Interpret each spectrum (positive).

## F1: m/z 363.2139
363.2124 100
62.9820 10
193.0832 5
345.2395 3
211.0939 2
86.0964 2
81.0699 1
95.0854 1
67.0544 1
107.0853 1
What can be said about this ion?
By mass alone: 107.0853 C8H11+, 95.0854 C7H11+, 86.0964 C5H12N+, 81.0699 C6H9+, 67.0544 C5H7+. No confident formula. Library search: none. Retention time: 6.3 min.

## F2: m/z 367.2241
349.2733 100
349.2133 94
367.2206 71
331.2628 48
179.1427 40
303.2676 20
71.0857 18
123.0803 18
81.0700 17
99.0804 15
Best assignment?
Losses from the precursor: H2O to 349.2133. By mass alone: 123.0803 C8H11O+, 99.0804 C6H11O+, 81.0700 C6H9+, 71.0857 C5H11+. No confident formula. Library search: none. Retention time: 6.3 min.

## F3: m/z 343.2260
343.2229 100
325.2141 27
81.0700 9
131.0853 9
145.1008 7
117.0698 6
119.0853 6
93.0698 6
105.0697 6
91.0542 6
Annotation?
By mass alone: 145.1008 C11H13+, 131.0853 C10H11+, 119.0853 C9H11+, 117.0698 C9H9+, 105.0697 C8H9+, 93.0698 C7H9+, 91.0542 C7H7+, 81.0700 C6H9+. Tentative formulas, best first: C17H32ClN4O+ 0.09. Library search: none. Retention time: 6.3 min.

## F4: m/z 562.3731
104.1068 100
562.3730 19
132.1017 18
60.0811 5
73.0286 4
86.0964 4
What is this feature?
[M+H]+ of C32H51NO7; a weak lead is LDGCC 22:6, CCC=CCC=CCC=CCC=CCC=CCC=CCCC(=O)OCC(O)COC(OCC[N+](C)(C)C)C(=O)[O-] or something close to it. Retention time: 6.3 min.
Peak formulas, by exact mass: 562.3730 C32H52NO7+ precursor; 132.1017 C6H14NO2+; 104.1068 C5H14NO+; 73.0286 C3H5O2+; 60.0811 C3H10N+
Candidates for C32H51NO7 [M+H]+, with the chance of each: LDGCC 22:6, CCC=CCC=CCC=CCC=CCC=CCC=CCCC(=O)OCC(O)COC(OCC[N+](C)(C)C)C(=O)[O-]: 66%; CCC=CCC=CCC=CCC=CCC=CCC=CCCC(=O)OC(CO)COC(OCC[N+](C)(C)C)C(=O)[O-] (in silico): 3%; something else: 31%

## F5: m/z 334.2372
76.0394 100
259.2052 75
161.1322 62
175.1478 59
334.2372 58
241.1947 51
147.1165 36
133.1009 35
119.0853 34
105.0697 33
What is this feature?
Tentatively the lipid FA 18:4 amide of glycine (C20H31NO3, [M+H]+). Retention time: 6.3 min.
Peak formulas, by exact mass: 334.2372 C20H32NO3+ precursor; 259.2052 C18H27O+ (loss of C2H5NO2); 241.1947 C18H25+ (loss of C2H7NO3); 175.1478 C13H19+; 161.1322 C12H17+; 147.1165 C11H15+; 133.1009 C10H13+; 119.0853 C9H11+; 105.0697 C8H9+; 76.0394 C2H6NO2+

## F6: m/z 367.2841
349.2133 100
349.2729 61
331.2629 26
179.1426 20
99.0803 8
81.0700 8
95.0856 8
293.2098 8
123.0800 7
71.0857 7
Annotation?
C22H39O4+; most likely C22H38O4 as [M+H]+. No structure assigned. Retention time: 6.4 min.
Peak formulas, by exact mass: 349.2729 C22H37O3+ (loss of H2O); 331.2629 C22H35O2+ (loss of 2 H2O); 293.2098 C18H29O3+ (loss of C4H10O); 179.1426 C12H19O+; 123.0800 C8H11O+; 99.0803 C6H11O+; 95.0856 C7H11+; 81.0700 C6H9+; 71.0857 C5H11+

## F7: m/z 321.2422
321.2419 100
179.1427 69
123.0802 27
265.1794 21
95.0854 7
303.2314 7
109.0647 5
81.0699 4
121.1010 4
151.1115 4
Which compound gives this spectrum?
Tentatively the lipid FA 20:4;O (C20H32O3, [M+H]+). Retention time: 6.4 min.
Peak formulas, by exact mass: 321.2419 C20H33O3+ precursor; 303.2314 C20H31O2+ (loss of H2O); 265.1794 C16H25O3+ (loss of C4H8); 179.1427 C12H19O+; 151.1115 C10H15O+; 123.0802 C8H11O+; 121.1010 C9H13+; 109.0647 C7H9O+; 95.0854 C7H11+; 81.0699 C6H9+

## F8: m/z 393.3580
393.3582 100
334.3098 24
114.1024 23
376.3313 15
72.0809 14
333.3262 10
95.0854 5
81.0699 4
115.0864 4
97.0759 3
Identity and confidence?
C23H45N4O+; most likely C23H44N4O as [M+H]+. No structure assigned. Retention time: 6.4 min.
Peak formulas, by exact mass: 393.3582 C23H45N4O+ precursor; 376.3313 C23H42N3O+ (loss of NH3); 334.3098 C22H40NO+ (loss of CH5N3); 333.3262 C22H41N2+ (loss of CH4N2O); 115.0864 C5H11N2O+; 114.1024 C5H12N3+; 97.0759 C5H9N2+; 95.0854 C7H11+; 81.0699 C6H9+; 72.0809 C4H10N+

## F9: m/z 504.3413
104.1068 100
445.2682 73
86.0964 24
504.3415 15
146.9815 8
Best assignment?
Tentatively the lipid LPC O-16:0 (C24H52NO6P, [M+Na]+). Retention time: 6.4 min.
Peak formulas, by exact mass: 504.3415 C24H52NNaO6P+ precursor; 445.2682 C21H43NaO6P+ (loss of C3H9N); 146.9815 C2H5NaO4P+; 104.1068 C5H14NO+; 86.0964 C5H12N+

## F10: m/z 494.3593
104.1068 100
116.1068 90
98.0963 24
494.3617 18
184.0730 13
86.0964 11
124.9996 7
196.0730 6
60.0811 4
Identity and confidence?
Ion formula probably C25H53NO6P+. Retention time: 6.5 min.
Peak formulas, by exact mass: 494.3617 C25H53NO6P+ precursor; 196.0730 C6H15NO4P+; 184.0730 C5H15NO4P+; 124.9996 C2H6O4P+; 116.1068 C6H14NO+; 104.1068 C5H14NO+; 98.0963 C6H12N+; 86.0964 C5H12N+; 60.0811 C3H10N+

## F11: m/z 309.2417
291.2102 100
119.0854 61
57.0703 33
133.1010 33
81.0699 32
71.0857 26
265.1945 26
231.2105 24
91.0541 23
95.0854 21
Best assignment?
Ion formula probably C19H33O3+. This scan alone may not settle the call. Retention time: 6.5 min.
Peak formulas, by exact mass: 231.2105 C17H27+ (loss of C2H6O3); 133.1010 C10H13+; 119.0854 C9H11+; 95.0854 C7H11+; 91.0541 C7H7+; 81.0699 C6H9+; 71.0857 C5H11+; 57.0703 C4H9+

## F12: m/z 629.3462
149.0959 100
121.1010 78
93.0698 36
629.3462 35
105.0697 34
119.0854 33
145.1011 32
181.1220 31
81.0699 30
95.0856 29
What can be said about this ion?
Tentative formulas, best first: C39H49O7+ 0.61. The first would be C39H48O7 as [M+H]+. If C39H49O7+: main product ions: 181.1220 C11H17O2+, 149.0959 C10H13O+, 145.1011 C11H13+, 121.1010 C9H13+, 119.0854 C9H11+, 105.0697 C8H9+, 95.0856 C7H11+, 93.0698 C7H9+, 81.0699 C6H9+. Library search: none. Retention time: 6.5 min.

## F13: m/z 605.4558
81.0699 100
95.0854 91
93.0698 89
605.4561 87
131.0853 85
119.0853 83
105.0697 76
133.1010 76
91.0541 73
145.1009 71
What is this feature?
Ion formula probably C40H61O4+. Retention time: 6.5 min.
Peak formulas, by exact mass: 605.4561 C40H61O4+ precursor; 145.1009 C11H13+; 133.1010 C10H13+; 131.0853 C10H11+; 119.0853 C9H11+; 105.0697 C8H9+; 95.0854 C7H11+; 93.0698 C7H9+; 91.0541 C7H7+; 81.0699 C6H9+

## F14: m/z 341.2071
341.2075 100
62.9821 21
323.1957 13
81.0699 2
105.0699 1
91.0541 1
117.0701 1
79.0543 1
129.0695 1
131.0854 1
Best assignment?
Ion formula probably C17H29N2O5+. This spectrum alone may not be enough to confirm it. Retention time: 6.6 min.

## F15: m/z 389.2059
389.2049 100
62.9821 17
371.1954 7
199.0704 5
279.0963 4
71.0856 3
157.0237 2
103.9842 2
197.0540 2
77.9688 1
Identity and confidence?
Losses from the precursor: H2O to 371.1954. By mass alone: 71.0856 C5H11+. No confident formula. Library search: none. Retention time: 6.6 min.

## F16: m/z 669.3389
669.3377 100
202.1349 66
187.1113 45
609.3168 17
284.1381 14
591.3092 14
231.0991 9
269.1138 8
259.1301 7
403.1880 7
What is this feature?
Ion formula probably C39H50NaO8+. Retention time: 6.6 min.
Peak formulas, by exact mass: 669.3377 C39H50NaO8+ precursor; 609.3168 C37H46NaO6+ (loss of C2H4O2); 403.1880 C24H28NaO4+; 284.1381 C16H21NaO3+•; 269.1138 C15H18NaO3+; 259.1301 C14H20NaO3+; 231.0991 C12H16NaO3+; 202.1349 C14H18O+•; 187.1113 C13H15O+

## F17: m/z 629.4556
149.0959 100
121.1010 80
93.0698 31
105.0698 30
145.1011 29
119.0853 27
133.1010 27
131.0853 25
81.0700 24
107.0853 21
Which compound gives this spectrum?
Ion formula probably C42H61O4+. Retention time: 6.6 min.
Peak formulas, by exact mass: 149.0959 C10H13O+; 145.1011 C11H13+; 133.1010 C10H13+; 131.0853 C10H11+; 121.1010 C9H13+; 119.0853 C9H11+; 107.0853 C8H11+; 105.0698 C8H9+; 93.0698 C7H9+; 81.0700 C6H9+

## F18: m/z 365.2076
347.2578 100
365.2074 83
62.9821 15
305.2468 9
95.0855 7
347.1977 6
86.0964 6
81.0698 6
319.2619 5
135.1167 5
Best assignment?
By mass alone: 95.0855 C7H11+, 86.0964 C5H12N+, 81.0698 C6H9+. No confident formula. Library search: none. Retention time: 6.6 min.

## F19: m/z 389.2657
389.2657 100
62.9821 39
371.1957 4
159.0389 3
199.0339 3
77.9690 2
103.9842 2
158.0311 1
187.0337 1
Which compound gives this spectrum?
Ion formula probably C22H38NaO4+. Another ion of the same compound would help confirm this. Retention time: 6.6 min.

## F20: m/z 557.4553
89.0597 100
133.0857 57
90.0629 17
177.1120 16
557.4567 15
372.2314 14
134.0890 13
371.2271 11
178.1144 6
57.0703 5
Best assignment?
Ion formula probably C36H61O4+. This spectrum alone may not be enough to confirm it. Retention time: 6.7 min.
Peak formulas, by exact mass: 557.4567 C36H61O4+ precursor; 57.0703 C4H9+

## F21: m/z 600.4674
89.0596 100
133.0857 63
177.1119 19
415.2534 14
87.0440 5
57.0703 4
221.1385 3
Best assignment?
[M+NH4]+ of C30H62O10; probably Polidocanol, CCCCCCCCCCCCOCCOCCOCCOCCOCCOCCOCCOCCOCCO or a near isomer. Retention time: 6.7 min.
Peak formulas, by exact mass: 415.2534 C18H39O10+; 177.1119 C8H17O4+; 133.0857 C6H13O3+; 89.0596 C4H9O2+; 87.0440 C4H7O2+
Candidates for C30H62O10 [M+NH4]+, with the chance of each: Polidocanol, CCCCCCCCCCCCOCCOCCOCCOCCOCCOCCOCCOCCOCCO: 86%; something else: 14%

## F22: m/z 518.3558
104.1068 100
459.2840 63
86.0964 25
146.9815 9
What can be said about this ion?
Likely the lipid LPC O-17:0 (C25H54NO6P, [M+Na]+). Retention time: 6.7 min.
Peak formulas, by exact mass: 459.2840 C22H45NaO6P+ (loss of C3H9N); 146.9815 C2H5NaO4P+; 104.1068 C5H14NO+; 86.0964 C5H12N+

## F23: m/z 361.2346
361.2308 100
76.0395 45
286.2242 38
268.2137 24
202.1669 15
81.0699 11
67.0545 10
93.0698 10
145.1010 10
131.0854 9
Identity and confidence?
By mass alone: 145.1010 C11H13+, 131.0854 C10H11+, 93.0698 C7H9+, 81.0699 C6H9+, 76.0395 C2H6NO2+, 67.0545 C5H7+. No confident formula. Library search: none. Retention time: 6.7 min.

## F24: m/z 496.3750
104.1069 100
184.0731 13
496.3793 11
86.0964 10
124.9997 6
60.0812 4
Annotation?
Likely the lipid LPC O-17:0 (C25H54NO6P, [M+H]+). Retention time: 6.7 min.
Peak formulas, by exact mass: 496.3793 C25H55NO6P+ precursor; 184.0731 C5H15NO4P+; 124.9997 C2H6O4P+; 104.1069 C5H14NO+; 86.0964 C5H12N+

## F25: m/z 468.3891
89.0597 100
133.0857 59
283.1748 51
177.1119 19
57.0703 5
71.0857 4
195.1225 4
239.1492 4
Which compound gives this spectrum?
C24H54NO7+; most likely C24H50O7 as [M+NH4]+. No structure assigned. Retention time: 6.7 min.
Peak formulas, by exact mass: 283.1748 C12H27O7+; 71.0857 C5H11+; 57.0703 C4H9+
Candidates for C24H50O7 [M+NH4]+, with the chance of each: Hexaethylene glycol monododecyl ether, CCCCCCCCCCCCOCCOCCOCCOCCOCCOCCO: 38%; CCCCCCCCCCC(C)OCCOCCOCCOCCOCCOCCO (in silico): 5%; something else: 57%

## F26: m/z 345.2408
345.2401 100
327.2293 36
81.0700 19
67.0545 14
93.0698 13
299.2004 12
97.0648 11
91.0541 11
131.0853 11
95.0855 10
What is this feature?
Ion formula C22H33O3+; adduct and structure open. Retention time: 6.8 min.
Peak formulas, by exact mass: 345.2401 C22H33O3+ precursor; 299.2004 C20H27O2+ (loss of C2H6O); 131.0853 C10H11+; 97.0648 C6H9O+; 95.0855 C7H11+; 93.0698 C7H9+; 91.0541 C7H7+; 81.0700 C6H9+; 67.0545 C5H7+
Candidates for C22H34O4 [M+H-H2O]+, with the chance of each: 16,16-dimethyl Prostaglandin A2, CCCCC(C)(C)C(O)C=CC1C=CC(=O)C1CC=CCCCC(=O)O: 7%; O=C(O)CCCCCCC1C(=O)C=CC1C=CC(O)CC1CCCCC1: 6%; CCCCCC(O)C=CC1C=CC(=O)C1CC=CCCCCCC(=O)O: 4%; something else: 83%

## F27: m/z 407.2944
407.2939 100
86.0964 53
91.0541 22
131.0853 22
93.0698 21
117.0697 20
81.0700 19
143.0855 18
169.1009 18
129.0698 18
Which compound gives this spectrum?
Tentative formulas, best first: C20H43N2O4S+ 0.54. The first would be C20H42N2O4S as [M+H]+. If C20H43N2O4S+: fragments: 169.1009 C13H13+, 143.0855 C11H11+, 131.0853 C10H11+, 129.0698 C10H9+, 117.0697 C9H9+, 93.0698 C7H9+, 91.0541 C7H7+, 86.0964 C5H12N+, 81.0700 C6H9+. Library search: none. Retention time: 6.8 min.

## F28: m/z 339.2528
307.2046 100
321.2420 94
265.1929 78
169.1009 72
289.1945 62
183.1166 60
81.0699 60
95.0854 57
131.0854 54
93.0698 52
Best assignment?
Ion formula C20H35O4+; adduct and structure open. Retention time: 6.8 min.
Peak formulas, by exact mass: 321.2420 C20H33O3+ (loss of H2O); 183.1166 C14H15+; 169.1009 C13H13+; 131.0854 C10H11+; 95.0854 C7H11+; 93.0698 C7H9+; 81.0699 C6H9+
Candidates for C20H36O5 [M+H-H2O]+, with the chance of each: PGF1alpha (LMFA03010137), CCCCCC(O)C=CC1C(O)CC(O)C1CCCCCCC(=O)O: 14%; something else: 86%

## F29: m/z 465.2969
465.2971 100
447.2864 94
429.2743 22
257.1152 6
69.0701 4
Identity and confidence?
Ion formula probably C28H42NaO4+. Another ion of the same compound would help confirm this. Retention time: 6.9 min.
Peak formulas, by exact mass: 465.2971 C28H42NaO4+ precursor; 447.2864 C28H40NaO3+ (loss of H2O); 257.1152 C14H18NaO3+

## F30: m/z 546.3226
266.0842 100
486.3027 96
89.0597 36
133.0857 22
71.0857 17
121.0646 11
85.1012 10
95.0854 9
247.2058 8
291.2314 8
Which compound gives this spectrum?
By mass alone: 133.0857 C6H13O3+, 121.0646 C8H9O+, 95.0854 C7H11+, 89.0597 C4H9O2+, 85.1012 C6H13+, 71.0857 C5H11+. No confident formula. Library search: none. Retention time: 6.9 min.

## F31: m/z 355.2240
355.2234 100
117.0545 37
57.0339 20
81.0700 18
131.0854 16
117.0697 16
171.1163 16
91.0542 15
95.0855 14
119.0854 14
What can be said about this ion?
Ion formula probably C21H32NaO3+. Retention time: 6.9 min.
Peak formulas, by exact mass: 355.2234 C21H32NaO3+ precursor; 171.1163 C13H15+; 131.0854 C10H11+; 119.0854 C9H11+; 117.0697 C9H9+; 117.0545 C5H9O3+; 95.0855 C7H11+; 91.0542 C7H7+; 81.0700 C6H9+; 57.0339 C3H5O+

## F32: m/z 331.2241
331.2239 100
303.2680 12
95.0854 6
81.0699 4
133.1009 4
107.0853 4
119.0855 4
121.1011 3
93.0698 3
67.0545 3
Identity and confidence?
Ion formula C19H32NaO3+; adduct and structure open. Another ion of the same compound would help confirm this. Retention time: 7.0 min.
Peak formulas, by exact mass: 331.2239 C19H32NaO3+ precursor; 133.1009 C10H13+; 121.1011 C9H13+; 119.0855 C9H11+; 107.0853 C8H11+; 95.0854 C7H11+; 93.0698 C7H9+; 81.0699 C6H9+; 67.0545 C5H7+

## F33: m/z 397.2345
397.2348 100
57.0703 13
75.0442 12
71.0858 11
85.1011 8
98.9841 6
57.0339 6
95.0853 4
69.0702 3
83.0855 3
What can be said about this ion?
Ion formula probably C23H34NaO4+. Another ion of the same compound would help confirm this. Retention time: 7.0 min.
Peak formulas, by exact mass: 397.2348 C23H34NaO4+ precursor; 95.0853 C7H11+; 85.1011 C6H13+; 83.0855 C6H11+; 75.0442 C3H7O2+; 71.0858 C5H11+; 69.0702 C5H9+; 57.0703 C4H9+; 57.0339 C3H5O+

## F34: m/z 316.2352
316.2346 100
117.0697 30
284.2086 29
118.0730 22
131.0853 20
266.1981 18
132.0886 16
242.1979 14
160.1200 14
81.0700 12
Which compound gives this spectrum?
Ion formula C21H31O2+; adduct and structure open. The selected precursor is its M+1 isotope peak. Retention time: 7.0 min.

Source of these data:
Source given for the study: environmental samples
Instrument: Q Exactive
Study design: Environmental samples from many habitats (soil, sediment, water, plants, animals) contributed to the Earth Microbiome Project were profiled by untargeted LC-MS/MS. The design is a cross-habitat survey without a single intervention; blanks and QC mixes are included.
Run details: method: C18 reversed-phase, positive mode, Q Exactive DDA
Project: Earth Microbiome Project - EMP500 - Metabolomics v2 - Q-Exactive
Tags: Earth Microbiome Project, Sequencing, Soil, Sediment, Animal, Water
